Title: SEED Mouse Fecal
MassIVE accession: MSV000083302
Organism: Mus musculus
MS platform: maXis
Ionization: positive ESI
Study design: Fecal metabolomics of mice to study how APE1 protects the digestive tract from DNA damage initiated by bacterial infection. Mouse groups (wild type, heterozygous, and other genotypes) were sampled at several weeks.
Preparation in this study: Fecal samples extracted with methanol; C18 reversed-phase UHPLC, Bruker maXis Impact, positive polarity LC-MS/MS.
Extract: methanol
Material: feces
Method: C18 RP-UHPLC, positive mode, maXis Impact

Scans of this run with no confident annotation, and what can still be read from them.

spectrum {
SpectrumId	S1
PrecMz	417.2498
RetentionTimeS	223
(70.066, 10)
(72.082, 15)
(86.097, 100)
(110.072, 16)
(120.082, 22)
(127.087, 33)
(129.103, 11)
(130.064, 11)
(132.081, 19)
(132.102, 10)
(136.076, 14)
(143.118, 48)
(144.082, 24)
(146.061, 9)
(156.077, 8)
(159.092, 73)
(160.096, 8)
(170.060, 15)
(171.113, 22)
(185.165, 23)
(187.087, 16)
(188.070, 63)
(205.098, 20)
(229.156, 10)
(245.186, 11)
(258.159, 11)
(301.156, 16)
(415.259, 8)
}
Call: Tentatively CC(C)CC(NC(=O)C(N)C(C)C)C(=O)NC(Cc1c[nH]c2ccccc12)C(=O)O or a related isomer (C22H32N4O4, [M+H]+). Estimated probability 0.52.
Chance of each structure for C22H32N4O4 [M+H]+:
- 20% CC(C)CC(NC(=O)C(N)C(C)C)C(=O)NC(Cc1c[nH]c2ccccc12)C(=O)O
- 7% CC(C)CC(N)C(=O)NC(C(=O)NC(Cc1c[nH]c2ccccc12)C(=O)O)C(C)C
- 73% none of these
Peak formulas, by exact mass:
- 70.066 = C4H8N+
- 86.097 = C5H12N+
- 110.072 = C5H8N3+
- 127.087 = C6H11N2O+
- 129.103 = C6H13N2O+
- 130.064 = C9H8N+
- 132.081 = C9H10N+
- 132.102 = C6H14NO2+
- 136.076 = C8H10NO+
- 143.118 = C7H15N2O+
- 146.061 = C9H8NO+
- 156.077 = C6H10N3O2+
- 159.092 = C10H11N2+
- 170.060 = C11H8NO+
- 171.113 = C8H15N2O2+
- 185.165 = C10H21N2O+
- 187.087 = C11H11N2O+
- 188.070 = C11H10NO2+
- 205.098 = C11H13N2O2+
- 245.186 = C12H25N2O3+
- 258.159 = C15H20N3O+
- 301.156 = C20H19N3+•

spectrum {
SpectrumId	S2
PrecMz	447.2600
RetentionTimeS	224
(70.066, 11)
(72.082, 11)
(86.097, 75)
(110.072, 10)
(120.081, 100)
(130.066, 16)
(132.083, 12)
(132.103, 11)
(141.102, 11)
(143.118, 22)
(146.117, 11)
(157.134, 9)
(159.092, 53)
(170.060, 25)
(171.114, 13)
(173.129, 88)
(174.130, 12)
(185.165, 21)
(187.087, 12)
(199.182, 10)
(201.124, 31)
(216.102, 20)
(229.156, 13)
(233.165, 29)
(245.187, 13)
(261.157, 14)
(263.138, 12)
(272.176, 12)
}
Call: Best ion formula, uncertain: C23H35N4O5+. Estimated probability 0.71.
Peak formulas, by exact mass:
- 70.066 = C4H8N+
- 72.082 = C4H10N+
- 86.097 = C5H12N+
- 110.072 = C5H8N3+
- 120.081 = C8H10N+
- 132.103 = C6H14NO2+
- 141.102 = C7H13N2O+
- 143.118 = C7H15N2O+
- 146.117 = C7H16NO2+
- 157.134 = C8H17N2O+
- 159.092 = C10H11N2+
- 170.060 = C11H8NO+
- 171.114 = C8H15N2O2+
- 173.129 = C8H17N2O2+
- 185.165 = C10H21N2O+
- 187.087 = C11H11N2O+
- 216.102 = C13H14NO2+
- 229.156 = C14H19N3+•
- 233.165 = C14H21N2O+
- 245.187 = C12H25N2O3+
- 263.138 = C14H19N2O3+
- 272.176 = C16H22N3O+

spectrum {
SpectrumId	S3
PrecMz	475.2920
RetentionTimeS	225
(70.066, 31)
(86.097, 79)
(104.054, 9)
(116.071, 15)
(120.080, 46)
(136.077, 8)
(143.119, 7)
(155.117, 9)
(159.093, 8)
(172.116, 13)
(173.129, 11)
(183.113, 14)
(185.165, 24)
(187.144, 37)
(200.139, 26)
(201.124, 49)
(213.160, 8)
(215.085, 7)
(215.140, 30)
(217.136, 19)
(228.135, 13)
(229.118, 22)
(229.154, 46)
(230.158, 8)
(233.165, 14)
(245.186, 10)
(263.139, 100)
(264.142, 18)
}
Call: Best ion formula, uncertain: C25H39N4O5+. Estimated probability 0.68.
Peak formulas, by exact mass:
- 70.066 = C4H8N+
- 86.097 = C5H12N+
- 116.071 = C5H10NO2+
- 120.080 = C8H10N+
- 155.117 = C8H15N2O+
- 173.129 = C8H17N2O2+
- 183.113 = C9H15N2O2+
- 185.165 = C10H21N2O+
- 187.144 = C9H19N2O2+
- 200.139 = C9H18N3O2+
- 201.124 = C9H17N2O3+
- 213.160 = C11H21N2O2+
- 215.085 = C17H11+
- 215.140 = C10H19N2O3+
- 228.135 = C10H18N3O3+
- 229.118 = C10H17N2O4+
- 229.154 = C11H21N2O3+
- 233.165 = C14H21N2O+
- 245.186 = C12H25N2O3+
- 263.139 = C14H19N2O3+

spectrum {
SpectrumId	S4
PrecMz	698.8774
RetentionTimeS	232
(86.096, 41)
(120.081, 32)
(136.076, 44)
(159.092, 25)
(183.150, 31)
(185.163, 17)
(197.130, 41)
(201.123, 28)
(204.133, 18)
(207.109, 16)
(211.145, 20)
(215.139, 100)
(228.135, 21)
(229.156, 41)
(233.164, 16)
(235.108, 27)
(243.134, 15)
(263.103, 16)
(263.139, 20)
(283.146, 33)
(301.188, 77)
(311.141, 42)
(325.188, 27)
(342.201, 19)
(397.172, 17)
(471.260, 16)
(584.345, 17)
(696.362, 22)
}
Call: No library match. No formula scored well. By mass alone: 159.092 C10H11N2+, 136.076 C8H10NO+, 120.081 C8H10N+, 86.096 C5H12N+.

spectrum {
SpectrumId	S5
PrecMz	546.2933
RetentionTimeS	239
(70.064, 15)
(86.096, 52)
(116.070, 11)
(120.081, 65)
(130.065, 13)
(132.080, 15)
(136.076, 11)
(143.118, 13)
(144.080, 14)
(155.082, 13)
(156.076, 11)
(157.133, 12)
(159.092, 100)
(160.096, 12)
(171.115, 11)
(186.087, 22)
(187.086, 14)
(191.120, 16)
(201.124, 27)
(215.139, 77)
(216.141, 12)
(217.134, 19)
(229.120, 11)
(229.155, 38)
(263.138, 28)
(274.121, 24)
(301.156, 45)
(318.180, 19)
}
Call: Likely formula C27H39N5O7 ([M+H]+, ion C27H40N5O7+). Likely class: Polypeptides. A better scan would help confirm this. Estimated probability 0.87.
Peak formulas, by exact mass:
- 70.064 = C4H8N+
- 86.096 = C5H12N+
- 116.070 = C5H10NO2+
- 120.081 = C8H10N+
- 130.065 = C9H8N+
- 132.080 = C9H10N+
- 136.076 = C8H10NO+
- 143.118 = C7H15N2O+
- 144.080 = C10H10N+
- 155.082 = C7H11N2O2+
- 156.076 = C6H10N3O2+
- 157.133 = C8H17N2O+
- 159.092 = C10H11N2+
- 186.087 = C7H12N3O3+
- 187.086 = C11H11N2O+
- 201.124 = C9H17N2O3+
- 215.139 = C10H19N2O3+
- 217.134 = C13H17N2O+
- 229.120 = C13H15N3O+•
- 229.155 = C11H21N2O3+
- 263.138 = C14H19N2O3+
- 301.156 = C17H21N2O3+
- 318.180 = C17H24N3O3+

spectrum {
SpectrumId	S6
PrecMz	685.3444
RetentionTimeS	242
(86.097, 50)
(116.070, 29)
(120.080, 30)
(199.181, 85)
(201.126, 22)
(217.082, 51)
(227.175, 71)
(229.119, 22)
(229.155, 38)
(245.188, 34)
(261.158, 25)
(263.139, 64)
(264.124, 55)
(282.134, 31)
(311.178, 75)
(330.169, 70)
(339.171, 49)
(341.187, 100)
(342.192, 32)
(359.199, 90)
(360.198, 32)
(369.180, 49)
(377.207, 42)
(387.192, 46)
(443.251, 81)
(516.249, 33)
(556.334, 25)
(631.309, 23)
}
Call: Likely formula C35H48N4O10 ([M+H]+, ion C35H49N4O10+). A better scan would help confirm this. Estimated probability 0.74.
Chance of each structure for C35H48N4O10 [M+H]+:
- 7% CC(C)CC(NC(=O)C(Cc1ccccc1)NCC(=O)C(O)C(O)C(O)CO)C(=O)NC(Cc1ccccc1)C(=O)N1CCCC1C(=O)O (in silico)
- 3% CCC(C)C(NC(=O)C(Cc1ccccc1)NCC(=O)C(O)C(O)C(O)CO)C(=O)NC(Cc1ccccc1)C(=O)N1CCCC1C(=O)O (in silico)
- 90% none of these
Peak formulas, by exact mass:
- 86.097 = C5H12N+
- 116.070 = C5H10NO2+
- 120.080 = C8H10N+
- 199.181 = C11H23N2O+
- 201.126 = C12H15N3+•
- 217.082 = C8H13N2O5+
- 227.175 = C12H23N2O2+
- 229.119 = C10H17N2O4+
- 229.155 = C11H21N2O3+
- 245.188 = C15H23N3+•
- 261.158 = C15H21N2O2+
- 263.139 = C14H19N2O3+
- 264.124 = C14H18NO4+
- 282.134 = C14H20NO5+
- 330.169 = C19H24NO4+
- 339.171 = C20H23N2O3+
- 341.187 = C20H25N2O3+
- 359.199 = C25H27O2+
- 360.198 = C12H30N3O9+
- 369.180 = C21H25N2O4+
- 377.207 = C20H29N2O5+
- 387.192 = C21H27N2O5+

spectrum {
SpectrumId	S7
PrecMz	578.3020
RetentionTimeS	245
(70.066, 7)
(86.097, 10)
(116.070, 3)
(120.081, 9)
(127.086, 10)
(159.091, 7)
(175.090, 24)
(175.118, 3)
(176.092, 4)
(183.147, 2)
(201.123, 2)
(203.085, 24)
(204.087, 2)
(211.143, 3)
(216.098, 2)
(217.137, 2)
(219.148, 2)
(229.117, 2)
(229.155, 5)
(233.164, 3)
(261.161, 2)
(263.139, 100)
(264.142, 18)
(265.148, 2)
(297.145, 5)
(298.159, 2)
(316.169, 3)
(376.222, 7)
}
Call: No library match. No formula scored well. By mass alone: 159.091 C10H11N2+, 120.081 C8H10N+, 86.097 C5H12N+, 70.066 C4H8N+.

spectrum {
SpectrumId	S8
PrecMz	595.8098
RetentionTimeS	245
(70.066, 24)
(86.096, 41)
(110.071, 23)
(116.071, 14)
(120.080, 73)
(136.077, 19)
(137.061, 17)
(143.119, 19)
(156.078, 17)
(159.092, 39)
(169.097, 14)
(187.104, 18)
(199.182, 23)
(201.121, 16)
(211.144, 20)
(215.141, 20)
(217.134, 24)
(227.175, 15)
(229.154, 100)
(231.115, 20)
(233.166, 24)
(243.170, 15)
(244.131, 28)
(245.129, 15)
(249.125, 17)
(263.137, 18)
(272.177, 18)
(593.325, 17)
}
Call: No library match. No formula scored well. By mass alone: 169.097 C8H13N2O2+, 159.092 C10H11N2+, 120.080 C8H10N+, 116.071 C5H10NO2+, 110.071 C5H8N3+, 86.096 C5H12N+, 70.066 C4H8N+.

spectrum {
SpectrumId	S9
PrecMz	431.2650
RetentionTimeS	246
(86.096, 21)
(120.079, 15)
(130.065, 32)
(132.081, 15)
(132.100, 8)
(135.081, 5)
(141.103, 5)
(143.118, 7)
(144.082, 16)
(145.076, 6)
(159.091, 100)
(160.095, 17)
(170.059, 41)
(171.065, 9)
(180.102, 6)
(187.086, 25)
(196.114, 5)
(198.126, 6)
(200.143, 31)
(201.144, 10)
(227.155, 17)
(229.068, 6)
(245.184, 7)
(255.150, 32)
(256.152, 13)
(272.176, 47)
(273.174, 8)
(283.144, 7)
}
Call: Tentatively CCC(C)C(NC(=O)C(N)Cc1c[nH]c2ccccc12)C(=O)NC(CC(C)C)C(=O)O or a related isomer (C23H34N4O4, [M+H]+). Estimated probability 0.52.
Chance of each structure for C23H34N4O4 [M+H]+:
- 13% CCC(C)C(NC(=O)C(N)Cc1c[nH]c2ccccc12)C(=O)NC(CC(C)C)C(=O)O
- 11% CCC(C)C(NC(=O)C(CC(C)C)NC(=O)C(N)Cc1c[nH]c2ccccc12)C(=O)O
- 9% CCC(C)C(NC(=O)C(NC(=O)C(N)Cc1c[nH]c2ccccc12)C(C)CC)C(=O)O
- 9% CC(C)CC(NC(=O)C(CC(C)C)NC(=O)C(N)Cc1c[nH]c2ccccc12)C(=O)O
- 58% none of these
Peak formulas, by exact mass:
- 86.096 = C5H12N+
- 130.065 = C9H8N+
- 132.081 = C9H10N+
- 143.118 = C7H15N2O+
- 144.082 = C10H10N+
- 145.076 = C9H9N2+
- 159.091 = C10H11N2+
- 170.059 = C11H8NO+
- 180.102 = C10H14NO2+
- 187.086 = C11H11N2O+
- 200.143 = C14H18N+
- 227.155 = C15H19N2+
- 272.176 = C16H22N3O+
- 283.144 = C17H19N2O2+

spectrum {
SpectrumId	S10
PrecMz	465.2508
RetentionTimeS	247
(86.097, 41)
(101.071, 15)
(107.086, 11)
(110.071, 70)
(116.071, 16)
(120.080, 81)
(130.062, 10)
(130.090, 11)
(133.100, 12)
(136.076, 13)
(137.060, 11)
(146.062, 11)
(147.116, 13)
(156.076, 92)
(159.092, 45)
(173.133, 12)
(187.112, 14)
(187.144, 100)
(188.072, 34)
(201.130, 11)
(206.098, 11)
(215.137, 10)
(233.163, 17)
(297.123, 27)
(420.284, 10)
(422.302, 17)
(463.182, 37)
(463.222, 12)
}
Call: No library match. No formula scored well. By mass alone: 173.133 C13H17+, 136.076 C8H10NO+, 120.080 C8H10N+, 110.071 C5H8N3+, 107.086 C8H11+, 101.071 C4H9N2O+, 86.097 C5H12N+.

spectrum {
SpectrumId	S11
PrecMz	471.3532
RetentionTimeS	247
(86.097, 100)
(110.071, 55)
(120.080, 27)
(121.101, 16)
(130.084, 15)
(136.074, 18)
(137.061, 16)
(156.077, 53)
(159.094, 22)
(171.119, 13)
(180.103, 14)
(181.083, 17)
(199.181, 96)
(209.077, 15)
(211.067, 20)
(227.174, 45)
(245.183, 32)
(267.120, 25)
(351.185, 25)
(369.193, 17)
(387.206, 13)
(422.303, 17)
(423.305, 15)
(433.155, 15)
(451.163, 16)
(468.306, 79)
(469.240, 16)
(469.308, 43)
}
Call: Best ion formula, uncertain: C24H47N4O5+. The call may need more than this one scan. Estimated probability 0.62.
Peak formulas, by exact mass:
- 86.097 = C5H12N+
- 110.071 = C5H8N3+
- 120.080 = C8H10N+
- 121.101 = C9H13+
- 137.061 = C8H9O2+
- 156.077 = C6H10N3O2+
- 180.103 = C10H14NO2+
- 199.181 = C11H23N2O+
- 227.174 = C12H23N2O2+

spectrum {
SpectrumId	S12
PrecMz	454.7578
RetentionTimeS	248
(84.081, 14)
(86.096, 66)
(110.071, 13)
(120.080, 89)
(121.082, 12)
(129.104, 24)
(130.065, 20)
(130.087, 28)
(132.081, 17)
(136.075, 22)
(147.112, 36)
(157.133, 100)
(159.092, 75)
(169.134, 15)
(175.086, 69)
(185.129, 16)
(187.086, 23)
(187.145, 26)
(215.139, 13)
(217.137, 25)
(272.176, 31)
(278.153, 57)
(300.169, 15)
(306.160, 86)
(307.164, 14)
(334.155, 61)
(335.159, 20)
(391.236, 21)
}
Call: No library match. No formula scored well. By mass alone: 169.134 C9H17N2O+, 147.112 C6H15N2O2+, 132.081 C9H10N+, 130.087 C6H12NO2+, 130.065 C9H8N+, 120.080 C8H10N+, 110.071 C5H8N3+, 86.096 C5H12N+, 84.081 C5H10N+.

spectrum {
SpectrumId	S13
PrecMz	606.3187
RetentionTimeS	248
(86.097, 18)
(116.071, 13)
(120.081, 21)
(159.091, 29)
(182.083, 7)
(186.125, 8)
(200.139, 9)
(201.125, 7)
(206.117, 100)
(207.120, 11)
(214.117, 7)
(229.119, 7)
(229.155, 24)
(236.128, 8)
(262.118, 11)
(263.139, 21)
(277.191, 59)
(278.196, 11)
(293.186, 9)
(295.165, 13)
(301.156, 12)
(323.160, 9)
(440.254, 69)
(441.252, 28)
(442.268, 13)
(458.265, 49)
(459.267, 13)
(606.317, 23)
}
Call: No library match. No formula scored well. By mass alone: 159.091 C10H11N2+, 120.081 C8H10N+, 116.071 C5H10NO2+, 86.097 C5H12N+.

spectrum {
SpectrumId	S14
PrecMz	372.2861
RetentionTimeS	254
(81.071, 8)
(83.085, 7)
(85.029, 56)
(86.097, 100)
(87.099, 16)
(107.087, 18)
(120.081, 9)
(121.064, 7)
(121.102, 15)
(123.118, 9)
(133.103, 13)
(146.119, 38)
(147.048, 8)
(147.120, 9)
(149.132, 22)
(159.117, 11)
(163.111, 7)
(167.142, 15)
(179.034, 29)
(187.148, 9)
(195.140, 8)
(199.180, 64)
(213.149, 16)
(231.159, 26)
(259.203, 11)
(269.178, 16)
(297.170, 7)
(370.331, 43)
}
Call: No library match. No formula scored well. By mass alone: 159.117 C12H15+, 149.132 C11H17+, 120.081 C8H10N+, 85.029 C4H5O2+, 83.085 C6H11+.

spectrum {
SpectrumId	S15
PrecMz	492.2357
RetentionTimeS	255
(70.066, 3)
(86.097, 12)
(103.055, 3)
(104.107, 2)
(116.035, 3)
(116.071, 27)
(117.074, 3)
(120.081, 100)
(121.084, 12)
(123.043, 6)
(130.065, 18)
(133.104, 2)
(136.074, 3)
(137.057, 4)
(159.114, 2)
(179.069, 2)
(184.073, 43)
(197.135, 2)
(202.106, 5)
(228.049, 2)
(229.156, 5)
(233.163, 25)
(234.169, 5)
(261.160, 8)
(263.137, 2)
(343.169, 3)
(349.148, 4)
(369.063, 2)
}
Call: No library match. No formula scored well. By mass alone: 130.065 C9H8N+, 120.081 C8H10N+, 116.071 C5H10NO2+, 86.097 C5H12N+.
